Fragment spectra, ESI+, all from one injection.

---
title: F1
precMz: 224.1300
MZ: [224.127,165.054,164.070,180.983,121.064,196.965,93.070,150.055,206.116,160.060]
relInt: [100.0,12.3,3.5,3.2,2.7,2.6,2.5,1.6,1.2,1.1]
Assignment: No formula scored well. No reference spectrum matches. Eluted at 2.7 min.

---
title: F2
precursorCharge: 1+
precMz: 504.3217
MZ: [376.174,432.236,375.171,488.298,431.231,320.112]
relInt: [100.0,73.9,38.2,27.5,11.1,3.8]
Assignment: Best ion formula, uncertain: C29H47NO4P+. Another ion of the same compound would help confirm this. Much of the strong signal is not assigned to this ion. Eluted at 2.8 min.

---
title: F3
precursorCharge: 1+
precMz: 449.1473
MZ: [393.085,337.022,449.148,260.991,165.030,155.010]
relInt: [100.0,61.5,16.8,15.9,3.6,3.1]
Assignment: Tentatively CC(C)(C)c1ccc(OP2(=O)OCC3(COP(=O)(O)OC3)CO2)c(C(C)(C)C)c1 (C19H30O8P2, [M+H]+). Estimated probability 0.50. Eluted at 2.8 min.
Structure candidates for C19H30O8P2 [M+H]+, most likely first: 50% CC(C)(C)c1ccc(OP2(=O)OCC3(COP(=O)(O)OC3)CO2)c(C(C)(C)C)c1; 50% none of these
Peak formulas, by exact mass: 260.991 C5H11O8P2+ loss of C14H20; 337.022 C11H15O8P2+ loss of C8H16; 393.085 C15H23O8P2+ loss of C4H8; 449.148 C19H31O8P2+ precursor

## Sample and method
Organism: Mus musculus
Instrument: LTQ Orbitrap Velos
Time: 1 days
Method: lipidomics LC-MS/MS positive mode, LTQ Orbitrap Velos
Material: lung
Study: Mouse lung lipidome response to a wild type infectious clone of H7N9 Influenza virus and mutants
Tags: omics, lipidomics, H7N9
